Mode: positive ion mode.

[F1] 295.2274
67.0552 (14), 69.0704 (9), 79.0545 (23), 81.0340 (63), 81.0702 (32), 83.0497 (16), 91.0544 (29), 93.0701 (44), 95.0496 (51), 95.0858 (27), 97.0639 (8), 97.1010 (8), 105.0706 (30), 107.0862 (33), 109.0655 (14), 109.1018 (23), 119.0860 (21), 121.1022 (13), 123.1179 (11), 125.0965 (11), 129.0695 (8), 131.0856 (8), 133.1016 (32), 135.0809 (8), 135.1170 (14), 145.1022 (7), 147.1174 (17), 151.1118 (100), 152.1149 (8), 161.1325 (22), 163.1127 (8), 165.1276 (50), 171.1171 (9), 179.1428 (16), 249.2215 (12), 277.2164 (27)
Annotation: A weak lead: FA 18:3;O, C18H30O3, [M+H]+. (p = 0.52). Observed at 7.3 min.
Peaks:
- 277.2164: C18H29O2+
- 249.2215: C17H29O+
- 179.1428: C12H19O+
- 165.1276: C11H17O+
- 163.1127: C11H15O+
- 161.1325: C12H17+
- 151.1118: C10H15O+
- 147.1174: C11H15+
- 145.1022: C11H13+
- 135.1170: C10H15+
- 135.0809: C9H11O+
- 133.1016: C10H13+
- 131.0856: C10H11+
- 129.0695: C10H9+
- 125.0965: C8H13O+
- 123.1179: C9H15+
- 121.1022: C9H13+
- 119.0860: C9H11+
- 109.1018: C8H13+
- 109.0655: C7H9O+
- 107.0862: C8H11+
- 105.0706: C8H9+
- 97.1010: C7H13+
- 95.0858: C7H11+
- 95.0496: C6H7O+
- 93.0701: C7H9+
- 91.0544: C7H7+
- 83.0497: C5H7O+
- 81.0702: C6H9+
- 81.0340: C5H5O+
- 79.0545: C6H7+
- 69.0704: C5H9+
- 67.0552: C5H7+

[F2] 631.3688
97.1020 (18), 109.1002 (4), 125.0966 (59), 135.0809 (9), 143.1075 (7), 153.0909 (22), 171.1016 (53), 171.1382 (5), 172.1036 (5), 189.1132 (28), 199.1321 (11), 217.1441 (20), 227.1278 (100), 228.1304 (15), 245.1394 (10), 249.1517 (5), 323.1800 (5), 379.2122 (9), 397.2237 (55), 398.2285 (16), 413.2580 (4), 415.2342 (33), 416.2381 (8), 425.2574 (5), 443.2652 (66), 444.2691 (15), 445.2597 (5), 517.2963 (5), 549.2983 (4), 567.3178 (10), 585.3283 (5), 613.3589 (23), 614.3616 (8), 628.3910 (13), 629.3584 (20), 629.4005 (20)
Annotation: Likely formula C32H54O12 ([M+H]+, ion C32H55O12+). (p = 0.77). Observed at 7.2 min.
Peaks:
- 613.3589: C32H53O11+
- 585.3283: C30H49O11+
- 567.3178: C30H47O10+
- 443.2652: C23H39O8+
- 415.2342: C21H35O8+
- 397.2237: C21H33O7+
- 379.2122: C21H31O6+
- 323.1800: C25H23+
- 245.1394: C12H21O5+
- 227.1278: C12H19O4+
- 217.1441: C11H21O4+
- 189.1132: C9H17O4+
- 171.1382: C10H19O2+
- 171.1016: C9H15O3+
- 153.0909: C9H13O2+
- 143.1075: C8H15O2+
- 135.0809: C9H11O+
- 125.0966: C8H13O+
- 97.1020: C7H13+

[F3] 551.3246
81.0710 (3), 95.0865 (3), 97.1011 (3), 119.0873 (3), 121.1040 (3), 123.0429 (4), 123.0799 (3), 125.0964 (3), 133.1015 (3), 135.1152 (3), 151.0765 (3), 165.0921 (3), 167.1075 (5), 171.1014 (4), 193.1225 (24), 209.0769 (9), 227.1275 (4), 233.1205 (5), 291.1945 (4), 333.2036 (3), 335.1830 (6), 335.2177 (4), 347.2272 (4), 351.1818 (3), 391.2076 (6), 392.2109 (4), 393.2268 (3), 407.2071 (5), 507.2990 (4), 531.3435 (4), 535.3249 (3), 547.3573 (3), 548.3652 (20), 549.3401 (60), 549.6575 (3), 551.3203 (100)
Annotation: Low-mass fragments fit 167.1075 C10H15O2+, 133.1015 C10H13+, 125.0964 C8H13O+, 97.1011 C7H13+. No formula scored well. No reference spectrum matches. Observed at 7.4 min.

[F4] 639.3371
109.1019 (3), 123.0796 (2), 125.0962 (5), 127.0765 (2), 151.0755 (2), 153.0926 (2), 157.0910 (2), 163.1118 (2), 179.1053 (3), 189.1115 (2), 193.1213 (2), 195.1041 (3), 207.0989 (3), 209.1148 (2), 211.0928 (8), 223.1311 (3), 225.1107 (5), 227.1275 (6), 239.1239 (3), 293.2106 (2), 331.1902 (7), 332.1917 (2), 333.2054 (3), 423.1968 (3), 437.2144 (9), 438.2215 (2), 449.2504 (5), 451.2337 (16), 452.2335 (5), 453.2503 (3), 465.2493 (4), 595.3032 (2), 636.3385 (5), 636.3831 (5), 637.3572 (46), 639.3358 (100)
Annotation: Low-mass fragments fit 125.0962 C8H13O+, 109.1019 C8H13+. No formula scored well. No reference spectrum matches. Observed at 7.0 min.

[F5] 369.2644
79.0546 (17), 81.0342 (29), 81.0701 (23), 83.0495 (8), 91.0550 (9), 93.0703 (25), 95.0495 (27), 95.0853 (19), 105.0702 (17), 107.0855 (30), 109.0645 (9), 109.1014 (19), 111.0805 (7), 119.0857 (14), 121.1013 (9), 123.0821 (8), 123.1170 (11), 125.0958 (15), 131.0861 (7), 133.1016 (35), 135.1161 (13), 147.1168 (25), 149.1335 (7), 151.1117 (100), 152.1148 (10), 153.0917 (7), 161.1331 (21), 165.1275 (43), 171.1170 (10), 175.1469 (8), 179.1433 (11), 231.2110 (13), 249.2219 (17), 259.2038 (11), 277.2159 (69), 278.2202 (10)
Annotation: Probably MG 18:3;O, C21H36O5, as [M+H]+. (p = 0.73). Observed at 6.9 min.
Peaks:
- 277.2159: C18H29O2+
- 249.2219: C17H29O+
- 231.2110: C17H27+
- 179.1433: C12H19O+
- 171.1170: C13H15+
- 165.1275: C11H17O+
- 161.1331: C12H17+
- 153.0917: C9H13O2+
- 151.1117: C10H15O+
- 149.1335: C11H17+
- 147.1168: C11H15+
- 133.1016: C10H13+
- 131.0861: C10H11+
- 125.0958: C8H13O+
- 123.1170: C9H15+
- 121.1013: C9H13+
- 119.0857: C9H11+
- 111.0805: C7H11O+
- 109.1014: C8H13+
- 109.0645: C7H9O+
- 107.0855: C8H11+
- 105.0702: C8H9+
- 95.0853: C7H11+
- 95.0495: C6H7O+
- 93.0703: C7H9+
- 91.0550: C7H7+
- 83.0495: C5H7O+
- 81.0701: C6H9+
- 81.0342: C5H5O+
- 79.0546: C6H7+

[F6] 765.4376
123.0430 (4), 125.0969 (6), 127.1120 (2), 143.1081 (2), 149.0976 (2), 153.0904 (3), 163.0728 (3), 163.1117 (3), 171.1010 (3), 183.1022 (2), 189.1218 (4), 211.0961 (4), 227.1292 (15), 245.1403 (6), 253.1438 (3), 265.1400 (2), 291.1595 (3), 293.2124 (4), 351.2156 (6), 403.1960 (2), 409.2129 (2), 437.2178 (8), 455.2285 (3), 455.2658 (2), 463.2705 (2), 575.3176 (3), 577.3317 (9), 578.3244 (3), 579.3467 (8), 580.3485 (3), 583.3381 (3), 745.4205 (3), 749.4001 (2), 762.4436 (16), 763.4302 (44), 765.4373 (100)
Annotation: Low-mass fragments fit 163.1117 C11H15O+, 127.1120 C8H15O+. No formula scored well. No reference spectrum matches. Observed at 7.1 min.

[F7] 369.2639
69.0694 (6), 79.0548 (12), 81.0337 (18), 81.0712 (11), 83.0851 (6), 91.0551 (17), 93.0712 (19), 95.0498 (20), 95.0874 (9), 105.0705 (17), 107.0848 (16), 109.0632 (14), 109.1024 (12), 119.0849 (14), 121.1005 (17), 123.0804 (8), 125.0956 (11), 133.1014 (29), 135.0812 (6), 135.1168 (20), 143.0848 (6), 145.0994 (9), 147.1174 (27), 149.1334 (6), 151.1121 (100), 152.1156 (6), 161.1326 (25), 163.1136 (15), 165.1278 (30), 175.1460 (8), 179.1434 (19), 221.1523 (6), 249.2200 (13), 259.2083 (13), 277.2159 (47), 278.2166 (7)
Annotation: Probably MG 18:3;O, C21H36O5, as [M+H]+. (p = 0.71). Observed at 6.9 min.
Peaks:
- 277.2159: C18H29O2+
- 179.1434: C12H19O+
- 165.1278: C11H17O+
- 161.1326: C12H17+
- 151.1121: C10H15O+
- 149.1334: C11H17+
- 147.1174: C11H15+
- 135.1168: C10H15+
- 135.0812: C9H11O+
- 133.1014: C10H13+
- 125.0956: C8H13O+
- 123.0804: C8H11O+
- 121.1005: C9H13+
- 119.0849: C9H11+
- 109.1024: C8H13+
- 107.0848: C8H11+
- 105.0705: C8H9+
- 95.0498: C6H7O+
- 91.0551: C7H7+
- 83.0851: C6H11+
- 81.0337: C5H5O+
- 79.0548: C6H7+
- 69.0694: C5H9+

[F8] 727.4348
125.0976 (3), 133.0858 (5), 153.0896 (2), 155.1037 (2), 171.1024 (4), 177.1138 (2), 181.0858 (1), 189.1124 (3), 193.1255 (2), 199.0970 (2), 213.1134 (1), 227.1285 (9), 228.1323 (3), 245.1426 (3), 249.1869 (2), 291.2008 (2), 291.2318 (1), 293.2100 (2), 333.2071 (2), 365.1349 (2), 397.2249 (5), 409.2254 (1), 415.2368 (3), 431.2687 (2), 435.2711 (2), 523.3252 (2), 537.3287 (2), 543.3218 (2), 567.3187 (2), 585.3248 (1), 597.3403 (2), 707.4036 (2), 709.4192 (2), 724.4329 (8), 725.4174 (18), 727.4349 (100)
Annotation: Low-mass fragments fit 171.1024 C9H15O3+, 133.0858 C6H13O3+. Commonly read as 133.0858 (polyethylene glycol unit), though other structures fit. No formula scored well. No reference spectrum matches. Observed at 7.4 min.

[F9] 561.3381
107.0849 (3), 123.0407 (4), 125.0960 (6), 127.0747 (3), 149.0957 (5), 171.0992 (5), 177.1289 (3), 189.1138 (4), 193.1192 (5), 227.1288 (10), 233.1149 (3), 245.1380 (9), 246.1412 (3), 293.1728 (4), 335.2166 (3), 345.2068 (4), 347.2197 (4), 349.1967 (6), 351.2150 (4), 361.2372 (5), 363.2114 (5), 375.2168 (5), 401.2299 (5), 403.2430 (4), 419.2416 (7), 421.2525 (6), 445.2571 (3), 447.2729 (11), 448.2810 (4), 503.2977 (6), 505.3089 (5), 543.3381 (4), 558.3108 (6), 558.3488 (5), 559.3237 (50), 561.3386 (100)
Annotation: Low-mass fragments fit 125.0960 C8H13O+. No formula scored well. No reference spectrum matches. Observed at 6.9 min.

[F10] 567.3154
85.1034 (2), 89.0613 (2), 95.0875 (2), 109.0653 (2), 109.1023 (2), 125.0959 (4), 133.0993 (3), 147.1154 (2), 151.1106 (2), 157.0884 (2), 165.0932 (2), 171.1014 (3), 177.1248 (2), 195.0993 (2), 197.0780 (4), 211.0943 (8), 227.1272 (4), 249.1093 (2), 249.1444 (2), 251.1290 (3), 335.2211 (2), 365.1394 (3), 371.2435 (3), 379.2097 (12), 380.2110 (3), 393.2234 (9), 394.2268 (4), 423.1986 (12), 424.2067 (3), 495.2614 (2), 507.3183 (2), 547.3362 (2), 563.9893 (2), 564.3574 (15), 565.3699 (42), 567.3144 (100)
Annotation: Best ion formula, uncertain: C28H48NaO10+. Observed at 7.4 min.

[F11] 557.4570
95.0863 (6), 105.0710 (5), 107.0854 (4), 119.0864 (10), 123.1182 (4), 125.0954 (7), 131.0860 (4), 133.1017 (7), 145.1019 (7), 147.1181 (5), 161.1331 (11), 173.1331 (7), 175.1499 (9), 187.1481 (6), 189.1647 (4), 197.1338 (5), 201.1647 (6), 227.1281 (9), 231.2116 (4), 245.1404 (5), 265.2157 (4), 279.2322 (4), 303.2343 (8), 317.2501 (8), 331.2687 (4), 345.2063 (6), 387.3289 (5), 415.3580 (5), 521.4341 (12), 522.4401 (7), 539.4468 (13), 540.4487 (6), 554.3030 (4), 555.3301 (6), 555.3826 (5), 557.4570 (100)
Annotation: Best ion formula, uncertain: C36H61O4+. (p = 0.81). Observed at 7.1 min.
Peaks:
- 557.4570: C36H61O4+ precursor
- 539.4468: C36H59O3+
- 415.3580: C28H47O2+
- 345.2063: C21H29O4+
- 279.2322: C18H31O2+
- 231.2116: C17H27+
- 227.1281: C12H19O4+
- 201.1647: C15H21+
- 197.1338: C15H17+
- 189.1647: C14H21+
- 187.1481: C14H19+
- 173.1331: C13H17+
- 161.1331: C12H17+
- 147.1181: C11H15+
- 145.1019: C11H13+
- 133.1017: C10H13+
- 131.0860: C10H11+
- 125.0954: C8H13O+
- 119.0864: C9H11+
- 107.0854: C8H11+
- 105.0710: C8H9+
- 95.0863: C7H11+

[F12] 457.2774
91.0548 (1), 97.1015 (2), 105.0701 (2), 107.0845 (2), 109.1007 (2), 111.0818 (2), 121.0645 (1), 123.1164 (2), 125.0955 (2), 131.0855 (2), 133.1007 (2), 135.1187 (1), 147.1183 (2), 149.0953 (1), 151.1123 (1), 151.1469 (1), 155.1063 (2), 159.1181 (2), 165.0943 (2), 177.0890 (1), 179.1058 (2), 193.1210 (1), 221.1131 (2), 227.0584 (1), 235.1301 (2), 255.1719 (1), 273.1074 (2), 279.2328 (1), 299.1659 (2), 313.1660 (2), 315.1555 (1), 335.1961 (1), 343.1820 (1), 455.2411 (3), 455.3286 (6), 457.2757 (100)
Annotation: Low-mass fragments fit 151.1123 C10H15O+, 131.0855 C10H11+, 105.0701 C8H9+, 97.1015 C7H13+, 91.0548 C7H7+. Commonly read as 91.0548 (benzyl or tropylium), though other structures fit. No formula scored well. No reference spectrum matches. Observed at 7.2 min.

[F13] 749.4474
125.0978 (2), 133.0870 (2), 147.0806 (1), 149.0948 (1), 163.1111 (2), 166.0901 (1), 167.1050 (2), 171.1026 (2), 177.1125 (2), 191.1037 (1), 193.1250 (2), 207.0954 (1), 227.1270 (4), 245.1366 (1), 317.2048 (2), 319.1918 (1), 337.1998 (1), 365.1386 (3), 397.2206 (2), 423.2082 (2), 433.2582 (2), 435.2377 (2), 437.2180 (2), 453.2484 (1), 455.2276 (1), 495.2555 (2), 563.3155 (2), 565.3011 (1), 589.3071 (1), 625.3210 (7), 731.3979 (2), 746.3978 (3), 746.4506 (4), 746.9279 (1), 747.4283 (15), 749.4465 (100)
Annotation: Best ion formula, uncertain: C41H65O12+. This scan alone may not settle the call. Observed at 7.4 min.

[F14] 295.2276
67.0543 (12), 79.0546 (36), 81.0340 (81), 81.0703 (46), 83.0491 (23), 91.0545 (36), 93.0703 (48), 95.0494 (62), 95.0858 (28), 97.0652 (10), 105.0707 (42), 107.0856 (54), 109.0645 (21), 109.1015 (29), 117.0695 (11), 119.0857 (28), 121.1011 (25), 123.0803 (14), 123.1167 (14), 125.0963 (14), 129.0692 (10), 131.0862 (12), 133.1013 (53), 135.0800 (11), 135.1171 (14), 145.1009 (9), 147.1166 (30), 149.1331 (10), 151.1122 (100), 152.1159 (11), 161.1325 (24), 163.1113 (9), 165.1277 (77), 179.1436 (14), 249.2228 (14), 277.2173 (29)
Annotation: A weak lead: FA 18:3;O, C18H30O3, [M+H]+. (p = 0.52). Observed at 7.4 min.
Peaks:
- 277.2173: C18H29O2+
- 249.2228: C17H29O+
- 179.1436: C12H19O+
- 165.1277: C11H17O+
- 163.1113: C11H15O+
- 161.1325: C12H17+
- 151.1122: C10H15O+
- 149.1331: C11H17+
- 147.1166: C11H15+
- 145.1009: C11H13+
- 135.1171: C10H15+
- 135.0800: C9H11O+
- 133.1013: C10H13+
- 131.0862: C10H11+
- 129.0692: C10H9+
- 125.0963: C8H13O+
- 123.1167: C9H15+
- 123.0803: C8H11O+
- 121.1011: C9H13+
- 119.0857: C9H11+
- 117.0695: C9H9+
- 109.1015: C8H13+
- 109.0645: C7H9O+
- 107.0856: C8H11+
- 105.0707: C8H9+
- 97.0652: C6H9O+
- 95.0858: C7H11+
- 95.0494: C6H7O+
- 93.0703: C7H9+
- 91.0545: C7H7+
- 83.0491: C5H7O+
- 81.0703: C6H9+
- 81.0340: C5H5O+
- 79.0546: C6H7+
- 67.0543: C5H7+

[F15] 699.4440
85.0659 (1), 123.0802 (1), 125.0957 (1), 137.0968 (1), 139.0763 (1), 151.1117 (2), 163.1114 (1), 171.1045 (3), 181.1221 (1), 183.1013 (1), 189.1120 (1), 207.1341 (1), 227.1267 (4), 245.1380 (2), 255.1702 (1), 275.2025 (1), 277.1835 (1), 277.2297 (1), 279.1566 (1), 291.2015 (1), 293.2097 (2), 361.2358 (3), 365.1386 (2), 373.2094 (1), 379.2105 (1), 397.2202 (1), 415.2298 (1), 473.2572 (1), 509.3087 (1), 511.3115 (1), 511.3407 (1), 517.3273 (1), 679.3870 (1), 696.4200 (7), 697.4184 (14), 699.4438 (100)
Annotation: Low-mass fragments fit 151.1117 C10H15O+, 137.0968 C9H13O+. No formula scored well. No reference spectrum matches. Observed at 7.2 min.

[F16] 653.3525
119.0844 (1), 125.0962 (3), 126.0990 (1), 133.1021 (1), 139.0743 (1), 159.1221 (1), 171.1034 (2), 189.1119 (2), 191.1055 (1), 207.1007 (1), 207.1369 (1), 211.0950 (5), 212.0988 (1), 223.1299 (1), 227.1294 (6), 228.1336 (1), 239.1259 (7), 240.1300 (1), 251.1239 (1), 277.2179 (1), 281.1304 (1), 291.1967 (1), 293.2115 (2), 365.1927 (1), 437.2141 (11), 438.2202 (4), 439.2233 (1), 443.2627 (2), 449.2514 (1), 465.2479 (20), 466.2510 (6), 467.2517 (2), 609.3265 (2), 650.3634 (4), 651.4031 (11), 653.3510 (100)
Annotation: Best ion formula, uncertain: C32H54NaO12+. Observed at 7.2 min.

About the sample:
Organism or sample type: Homo sapiens
MS platform: maXis
Study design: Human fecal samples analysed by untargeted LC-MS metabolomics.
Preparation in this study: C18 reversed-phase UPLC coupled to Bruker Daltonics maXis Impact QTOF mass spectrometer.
This injection: material: feces; method: C18 reversed-phase UPLC, Bruker maXis Impact QTOF
Data set: ONR - Human- QTOF
Tags: human, fecal
